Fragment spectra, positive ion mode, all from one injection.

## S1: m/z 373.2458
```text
120.081  56 <C8H10N+>
130.063  35
136.078  29
170.114  40
177.055  31 <C10H9O3+>
181.071  47 <C7H9N4O2+>
187.080  31
191.033  29
196.145  47 <C10H18N3O+>
197.130  100 <C10H17N2O2+>
214.154  32 <C10H20N3O2+>
215.139  88 <C10H19N2O3+>
313.078  62
371.163  33
```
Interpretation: Ion C17H33N4O5+, likely [M+H]+ of C17H32N4O5; structure open. This scan alone may not settle the call. (p = 0.81). Observed at 208 s.

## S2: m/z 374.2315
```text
102.056  26 <C4H8NO2+>
129.068  16 <C5H9N2O2+>
132.103  23 <C6H14NO2+>
137.072  14 <C7H9N2O+>
141.066  13 <C6H9N2O2+>
152.109  17
155.083  32 <C7H11N2O2+>
170.119  20 <C9H16NO2+>
197.130  62
215.141  100
242.153  14 <C16H20NO+>
243.137  23
245.187  14 <C12H25N2O3+>
268.169  37
```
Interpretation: Ion C17H32N3O6+, likely [M+H]+ of C17H31N3O6; structure open. This scan alone may not settle the call. (p = 0.79). Observed at 211 s.

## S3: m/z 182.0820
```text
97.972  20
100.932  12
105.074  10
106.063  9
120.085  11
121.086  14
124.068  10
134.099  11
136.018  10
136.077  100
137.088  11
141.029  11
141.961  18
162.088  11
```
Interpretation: The ion is C9H12NO3+. Much of the strong signal is not assigned to this ion. Observed at 285 s.

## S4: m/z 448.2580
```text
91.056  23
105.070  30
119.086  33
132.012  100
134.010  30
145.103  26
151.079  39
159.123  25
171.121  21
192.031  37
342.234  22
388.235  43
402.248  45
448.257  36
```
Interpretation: Mass differences fit C2H4O2 to 388.235. Observed at 499 s.

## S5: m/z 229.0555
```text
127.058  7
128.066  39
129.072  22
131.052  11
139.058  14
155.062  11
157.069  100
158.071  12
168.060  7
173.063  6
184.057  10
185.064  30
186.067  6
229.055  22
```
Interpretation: Candidate ion formulas, none certain: C10H13O4S+ 0.38. Observed at 302 s.

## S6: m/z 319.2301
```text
107.088  34
119.086  43 <C9H11+>
121.102  38 <C9H13+>
133.102  32 <C10H13+>
135.120  33
139.112  37 <C9H15O+>
145.103  32
147.118  65 <C11H15+>
149.132  69 <C11H17+>
159.119  50
165.131  58
255.213  100 <C19H27+ (CH2O2 + H2O lost)>
273.221  52 <C19H29O+ (CH2O2 lost)>
301.218  50 <C20H29O2+ (H2O lost)>
```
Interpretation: Tentative composition C20H31O3+. (p = 0.73). Observed at 494 s.

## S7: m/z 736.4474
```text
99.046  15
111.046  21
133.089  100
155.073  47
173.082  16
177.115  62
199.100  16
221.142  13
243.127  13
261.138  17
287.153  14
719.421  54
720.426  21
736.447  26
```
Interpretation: Mass differences fit NH3 to 719.421. By mass alone: 111.046 C6H7O2+, 99.046 C5H7O2+. Candidate ion formulas, none certain: C36H66NO14+ 0.23. Observed at 256 s.

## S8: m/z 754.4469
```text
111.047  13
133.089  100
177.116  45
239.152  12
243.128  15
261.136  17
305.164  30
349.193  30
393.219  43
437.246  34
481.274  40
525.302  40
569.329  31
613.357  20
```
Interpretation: Candidate ion formulas, none certain: C50H60NO5+ 0.20. Observed at 310 s.

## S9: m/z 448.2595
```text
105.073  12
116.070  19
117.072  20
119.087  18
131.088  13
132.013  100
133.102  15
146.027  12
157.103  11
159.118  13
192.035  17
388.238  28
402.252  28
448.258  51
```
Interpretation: Mass differences fit CH2O2 to 402.252, C2H4O2 to 388.238. By mass alone: 116.070 C5H10NO2+. Observed at 507 s.

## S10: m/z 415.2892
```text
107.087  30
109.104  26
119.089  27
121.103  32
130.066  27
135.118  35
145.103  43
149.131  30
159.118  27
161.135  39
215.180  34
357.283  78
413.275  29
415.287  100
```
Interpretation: Tentative composition C26H39O4+. This scan alone may not settle the call. Much of the strong signal is not assigned to this ion. Observed at 463 s.

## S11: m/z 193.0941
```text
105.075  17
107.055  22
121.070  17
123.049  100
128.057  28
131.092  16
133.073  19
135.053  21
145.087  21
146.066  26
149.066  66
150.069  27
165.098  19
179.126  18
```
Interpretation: Mass differences fit CO to 165.098, C2H4O2 to 133.073. Observed at 223 s.

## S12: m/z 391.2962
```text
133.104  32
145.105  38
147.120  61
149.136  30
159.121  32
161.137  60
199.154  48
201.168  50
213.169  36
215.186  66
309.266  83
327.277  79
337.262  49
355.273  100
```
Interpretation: Mass differences fit 2 H2O to 355.273, 3 H2O to 337.262. Observed at 451 s.

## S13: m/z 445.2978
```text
108.083  35
119.084  48 <C9H11+>
143.087  38 <C11H11+>
149.096  59 <C10H13O+>
167.088  49
168.104  44
180.103  97
199.146  40 <C15H19+>
301.176  36
391.263  48 <C27H35O2+ (3 H2O lost)>
409.277  82 <C27H37O3+ (2 H2O lost)>
427.285  100 <C27H39O4+ (H2O lost)>
428.293  46
445.294  35 <C27H41O5+ (precursor)>
```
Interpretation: The ion is C27H41O5+. This scan alone may not settle the call. (p = 0.94). Observed at 478 s.
Chance of each structure for C27H40O5 [M+H]+: CC1CCC2(OC1)OC1CC3C4=C(CC(=O)C3(C)C1C2C)C1(C)CC(O)C(O)CC1CC4 16%; other 84%

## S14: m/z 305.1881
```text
95.088  8
108.082  16 <C7H10N+>
120.081  13 <C8H10N+>
124.077  18 <C7H10NO+>
134.099  7
138.093  17 <C8H12NO+>
159.107  7
162.091  11 <C10H12NO+>
166.088  7 <C9H12NO2+>
180.103  100 <C10H14NO2+>
181.108  12
229.097  8
243.114  9 <C14H15N2O2+ (C3H10O lost)>
245.166  10 <C15H21N2O+ (C2H4O2 lost)>
```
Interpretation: Tentative composition C17H25N2O3+. This scan alone may not settle the call. (p = 0.73). Observed at 268 s.

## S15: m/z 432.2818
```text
129.103  10
133.086  100 <C6H13O3+ (*CCOCCOCCO)>
143.118  9
159.076  9
173.127  15
177.113  93 <C8H17O4+ (*CCOCCOCCOCCO)>
178.116  9
187.144  13
201.126  9 <C14H17O+>
221.135  12 <C17H17+>
247.108  10
293.149  9
327.200  9 <C14H31O8+ (*OCCOCCOCCOCCOCCOCCOCCO)>
415.255  27 <C18H39O10+ (NH3 lost)>
```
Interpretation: [M+NH4]+ of C18H38O10, probably Nonaethylene glycol, OCCOCCOCCOCCOCCOCCOCCOCCOCCO. This scan alone may not settle the call. (p = 0.83). Observed at 206 s.
Chance of each structure for C18H38O10 [M+NH4]+: Nonaethylene glycol, OCCOCCOCCOCCOCCOCCOCCOCCOCCO 83%; other 17%

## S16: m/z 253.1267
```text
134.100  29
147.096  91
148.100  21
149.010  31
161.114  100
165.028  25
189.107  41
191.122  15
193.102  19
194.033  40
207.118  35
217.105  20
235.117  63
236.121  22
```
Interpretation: Mass differences fit H2O to 235.117, 2 H2O to 217.105. Observed at 222 s.

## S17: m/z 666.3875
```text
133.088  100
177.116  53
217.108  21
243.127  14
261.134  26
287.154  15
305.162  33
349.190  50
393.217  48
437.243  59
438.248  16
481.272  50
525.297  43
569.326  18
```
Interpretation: Candidate ion formulas, none certain: C35H56NO11+ 0.14. Observed at 298 s.

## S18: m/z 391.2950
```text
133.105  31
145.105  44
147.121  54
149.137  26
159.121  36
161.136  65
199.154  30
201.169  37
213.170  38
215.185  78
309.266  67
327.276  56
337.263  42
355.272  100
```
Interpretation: Mass differences fit 2 H2O to 355.272, 3 H2O to 337.263, CH2O2 + H2O to 327.276. Observed at 453 s.

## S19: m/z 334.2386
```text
112.078  7 <C6H10NO+>
119.088  4
123.044  32 <C7H7O2+>
124.047  3
140.104  6
149.013  3
149.064  3
154.120  4
163.072  3
175.081  4
210.185  4 <C13H24NO+>
224.202  5 <C14H26NO+>
242.098  2
334.239  100 <C20H32NO3+ (precursor)>
```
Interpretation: Tentative composition C20H32NO3+. (p = 0.52). Observed at 477 s.

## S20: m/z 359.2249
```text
120.079  27 <C8H10N+>
129.102  18 <C6H13N2O+>
132.102  21 <C6H14NO2+>
136.074  18
138.089  24 <C3H12N3O3+>
141.102  55 <C7H13N2O+>
155.116  93 <C8H15N2O+>
156.079  19 <C11H10N+>
156.102  27 <C8H14NO2+>
166.085  28
183.112  68 <C9H15N2O2+>
200.137  100
201.122  68 <C9H17N2O3+>
312.127  20
```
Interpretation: Ion C16H31N4O5+, likely [M+H]+ of C16H30N4O5; structure open. This scan alone may not settle the call. (p = 0.76). Observed at 203 s.

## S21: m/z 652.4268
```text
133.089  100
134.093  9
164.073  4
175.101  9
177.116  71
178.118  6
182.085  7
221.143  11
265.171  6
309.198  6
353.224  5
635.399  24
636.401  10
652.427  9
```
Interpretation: Mass differences fit NH3 to 635.399. Observed at 252 s.

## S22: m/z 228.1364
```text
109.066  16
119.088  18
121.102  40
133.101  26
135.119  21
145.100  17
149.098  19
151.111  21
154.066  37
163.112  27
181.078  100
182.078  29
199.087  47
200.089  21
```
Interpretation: By mass alone: 135.119 C10H15+, 121.102 C9H13+. Observed at 211 s.

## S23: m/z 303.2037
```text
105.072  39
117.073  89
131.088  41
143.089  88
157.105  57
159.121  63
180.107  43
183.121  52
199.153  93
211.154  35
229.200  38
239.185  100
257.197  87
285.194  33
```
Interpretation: Mass differences fit H2O to 285.194, CH2O2 to 257.197. Observed at 329 s.

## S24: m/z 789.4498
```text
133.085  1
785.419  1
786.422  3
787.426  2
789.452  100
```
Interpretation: Tentative composition C34H70NaO18+. This ion alone may not settle the call. Observed at 270 s.

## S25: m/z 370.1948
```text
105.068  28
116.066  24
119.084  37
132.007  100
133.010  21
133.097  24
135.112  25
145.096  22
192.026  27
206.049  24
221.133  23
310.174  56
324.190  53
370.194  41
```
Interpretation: Mass differences fit CH2O2 to 324.190, C2H4O2 to 310.174. Observed at 430 s.

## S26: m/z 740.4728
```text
131.072  6 <C6H11O3+>
133.088  100 <C6H13O3+>
134.090  8
175.097  11 <C8H15O4+>
177.114  58 <C8H17O4+>
178.118  7
219.124  6 <C10H19O5+>
221.140  12 <C10H21O5+>
265.166  7 <C12H25O6+>
309.195  6
353.222  6
723.447  18
724.446  8
740.472  15 <C32H70NO17+ (precursor)>
```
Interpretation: Likely HO-PEG16-OH, OCCOCCOCCOCCOCCOCCOCCOCCOCCOCCOCCOCCOCCOCCOCCOCCO or a close isomer (C32H66O17, [M+NH4]+). (p = 0.73). Observed at 265 s.
Chance of each structure for C32H66O17 [M+NH4]+: HO-PEG16-OH, OCCOCCOCCOCCOCCOCCOCCOCCOCCOCCOCCOCCOCCOCCOCCOCCO 40%; other 60%

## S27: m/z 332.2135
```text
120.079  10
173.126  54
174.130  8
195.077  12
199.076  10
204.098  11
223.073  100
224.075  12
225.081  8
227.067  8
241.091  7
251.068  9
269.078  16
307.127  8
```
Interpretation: Tentative composition C15H30N3O5+. This scan alone may not settle the call. Much of the strong signal is not assigned to this ion. Observed at 201 s.

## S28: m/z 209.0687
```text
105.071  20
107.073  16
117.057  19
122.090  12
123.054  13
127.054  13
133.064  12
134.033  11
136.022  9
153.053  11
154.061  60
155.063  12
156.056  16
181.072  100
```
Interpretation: Tentative composition C13H9N2O+. This scan alone may not settle the call. Observed at 196 s.

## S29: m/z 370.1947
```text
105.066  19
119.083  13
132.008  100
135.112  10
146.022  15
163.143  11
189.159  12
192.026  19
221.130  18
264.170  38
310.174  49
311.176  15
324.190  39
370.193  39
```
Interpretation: Mass differences fit CH2O2 to 324.190, C2H4O2 to 310.174. Candidate ion formulas, none certain: C17H28N3O6+ 0.24. Observed at 429 s.

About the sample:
Species: Homo sapiens
Acquired on: maXis
Study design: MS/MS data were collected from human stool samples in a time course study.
Method: maXis instrument, MS/MS
Material: stool
Title: Human Stool Study from Human Stool
Keywords: Human, Time Course, Stool
